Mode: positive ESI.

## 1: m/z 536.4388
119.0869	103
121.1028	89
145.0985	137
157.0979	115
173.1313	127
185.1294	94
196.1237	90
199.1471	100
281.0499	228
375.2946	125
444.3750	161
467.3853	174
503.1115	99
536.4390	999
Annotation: No confident match or formula. Elutes at 9.5 min.

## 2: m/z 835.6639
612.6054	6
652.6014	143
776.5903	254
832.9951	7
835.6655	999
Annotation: Likely the lipid SM 42:2;O2 (C47H93N2O6P, [M+Na]+). Elutes at 7.7 min.
Assigned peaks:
- 776.5903 = C44H84NNaO6P+ (loss of C3H9N)
- 835.6655 = precursor

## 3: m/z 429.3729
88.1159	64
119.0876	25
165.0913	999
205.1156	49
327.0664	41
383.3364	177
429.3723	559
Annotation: Best ion formula, uncertain: C29H49O2+. Elutes at 5.2 min.
Assigned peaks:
- 165.0913 = C10H13O2+
- 429.3723 = precursor

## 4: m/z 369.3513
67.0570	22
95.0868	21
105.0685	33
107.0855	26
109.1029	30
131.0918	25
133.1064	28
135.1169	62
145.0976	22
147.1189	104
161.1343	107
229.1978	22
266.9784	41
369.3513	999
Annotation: Ion formula C27H45+; adduct and structure open. This scan alone may not settle the call. Elutes at 10.5 min.

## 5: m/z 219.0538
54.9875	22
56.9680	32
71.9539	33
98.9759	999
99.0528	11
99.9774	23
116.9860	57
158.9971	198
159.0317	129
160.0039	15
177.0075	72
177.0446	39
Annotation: Likely metal adduct ion. Elutes at 18.5 min.

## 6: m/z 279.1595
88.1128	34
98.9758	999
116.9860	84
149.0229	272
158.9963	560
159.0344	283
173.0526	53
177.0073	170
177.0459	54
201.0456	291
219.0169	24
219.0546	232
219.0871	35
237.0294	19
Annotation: Likely calcium adduct ion: CaC10H27N2O4+. Elutes at 8.9 min.

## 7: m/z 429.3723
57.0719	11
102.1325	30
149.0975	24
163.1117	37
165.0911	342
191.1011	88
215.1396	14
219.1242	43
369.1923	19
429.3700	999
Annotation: Best ion formula, uncertain: C29H49O2+. Elutes at 9.3 min.
Assigned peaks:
- 163.1117 = C11H15O+
- 165.0911 = C10H13O2+
- 429.3700 = precursor

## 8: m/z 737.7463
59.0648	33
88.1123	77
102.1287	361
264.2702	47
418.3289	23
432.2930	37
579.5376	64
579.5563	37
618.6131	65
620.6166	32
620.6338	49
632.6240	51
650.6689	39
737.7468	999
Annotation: Tentative formulas, best first: C47H97N2O3+, score 0.40. Low-mass fragments fit 102.1287 C6H16N+, 88.1123 C5H14N+. Elutes at 8.7 min.

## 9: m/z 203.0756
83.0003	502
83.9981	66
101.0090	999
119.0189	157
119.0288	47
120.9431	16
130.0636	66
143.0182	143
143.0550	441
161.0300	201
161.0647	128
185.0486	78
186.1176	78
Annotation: Mass differences fit C2H2O to 161.0647, C3H6 to 161.0300, C2H4O2 to 143.0550. Elutes at 18.3 min.

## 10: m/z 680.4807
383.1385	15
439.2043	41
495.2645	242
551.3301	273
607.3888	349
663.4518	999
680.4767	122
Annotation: Likely Tris(2,4-di-tert-butylphenyl)phosphate, CC(C)(C)c1ccc(OP(=O)(Oc2ccc(C(C)(C)C)cc2C(C)(C)C)Oc2ccc(C(C)(C)C)cc2C(C)(C)C)c(C(C)(C)C)c1 or a close isomer (C42H63O4P, [M+NH4]+). Likely class: Organic phosphoric acids and derivatives. Elutes at 17.2 min.
Assigned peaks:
- 439.2043 = C26H32O4P+
- 495.2645 = C30H40O4P+ (loss of C12H27N)
- 551.3301 = C34H48O4P+ (loss of C8H19N)
- 607.3888 = C38H56O4P+ (loss of C4H11N)
- 663.4518 = C42H64O4P+ (loss of NH3)
- 680.4767 = precursor
Ranked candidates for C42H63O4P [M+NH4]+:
- 0.36 Tris(2,4-di-tert-butylphenyl)phosphate, CC(C)(C)c1ccc(OP(=O)(Oc2ccc(C(C)(C)C)cc2C(C)(C)C)Oc2ccc(C(C)(C)C)cc2C(C)(C)C)c(C(C)(C)C)c1
- 0.04 tris(3,5-ditert-butylphenyl) phosphate, CC(C)(C)c1cc(OP(=O)(Oc2cc(C(C)(C)C)cc(C(C)(C)C)c2)Oc2cc(C(C)(C)C)cc(C(C)(C)C)c2)cc(C(C)(C)C)c1
- 0.60 none of these

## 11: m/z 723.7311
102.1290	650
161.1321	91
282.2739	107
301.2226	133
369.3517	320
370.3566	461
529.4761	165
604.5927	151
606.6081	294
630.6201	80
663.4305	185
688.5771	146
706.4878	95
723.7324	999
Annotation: Tentative formulas, best first: C46H95N2O3+, score 0.44. Low-mass fragments fit 161.1321 C12H17+, 102.1290 C6H16N+. Elutes at 8.6 min.

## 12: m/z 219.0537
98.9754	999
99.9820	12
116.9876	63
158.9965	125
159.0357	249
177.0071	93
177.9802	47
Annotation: Likely metal adduct ion. Elutes at 11.6 min.

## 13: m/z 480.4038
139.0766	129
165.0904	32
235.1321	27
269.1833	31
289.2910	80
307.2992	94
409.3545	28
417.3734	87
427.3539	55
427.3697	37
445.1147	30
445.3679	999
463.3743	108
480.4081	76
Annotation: Ion C29H54NO4+, likely [M+NH4]+ of C29H50O4; structure open. Elutes at 5.1 min.
Assigned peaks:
- 139.0766 = C8H11O2+
- 289.2910 = C21H37+ (loss of C8H17NO4)
- 307.2992 = C21H39O+ (loss of C8H15NO3)
- 417.3734 = C28H49O2+ (loss of CH5NO2)
- 445.3679 = C29H49O3+ (loss of H2O + NH3)
- 480.4081 = precursor
Ranked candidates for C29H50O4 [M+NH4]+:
- 0.18 Alpha-Tocospiro A, CC(=O)C1(O)C(C)=C(C)C(=O)C12CCC(C)(CCCC(C)CCCC(C)CCCC(C)C)O2
- 0.12 CC1=C(C)C(=O)C2(CCC(C)(O)CCCC(C)CCCC(C)CCCC(C)C)OC2(C)C1=O
- 0.07 CC(=O)C12OC(C)(CCCC(C)CCCC(C)CCCC(C)C)CCC1(O)C(=O)C(C)=C2C
- 0.63 none of these

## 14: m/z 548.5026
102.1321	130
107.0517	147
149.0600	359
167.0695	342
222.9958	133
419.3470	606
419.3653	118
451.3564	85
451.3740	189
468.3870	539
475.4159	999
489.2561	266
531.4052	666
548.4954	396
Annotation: Best ion formula, uncertain: C35H66NO3+. This scan alone may not settle the call. Some main peaks are unassigned, so the spectrum may be mixed. Elutes at 11.5 min.

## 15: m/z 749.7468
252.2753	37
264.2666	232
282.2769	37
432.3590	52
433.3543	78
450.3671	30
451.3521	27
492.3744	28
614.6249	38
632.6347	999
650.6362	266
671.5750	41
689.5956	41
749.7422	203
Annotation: Tentative formulas, best first: C48H97N2O3+, score 0.15. Elutes at 8.9 min.

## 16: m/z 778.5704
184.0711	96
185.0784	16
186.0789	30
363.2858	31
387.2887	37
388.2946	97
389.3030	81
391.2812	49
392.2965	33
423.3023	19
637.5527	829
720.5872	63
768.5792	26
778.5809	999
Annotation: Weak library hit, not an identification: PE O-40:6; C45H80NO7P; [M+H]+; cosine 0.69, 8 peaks. Mass differences fit C2H8NO4P to 637.5527. Elutes at 7.0 min.

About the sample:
Organism: Homo sapiens
Material: plasma
Clinical group: metabolic syndrome
Time: visit 1
Dataset: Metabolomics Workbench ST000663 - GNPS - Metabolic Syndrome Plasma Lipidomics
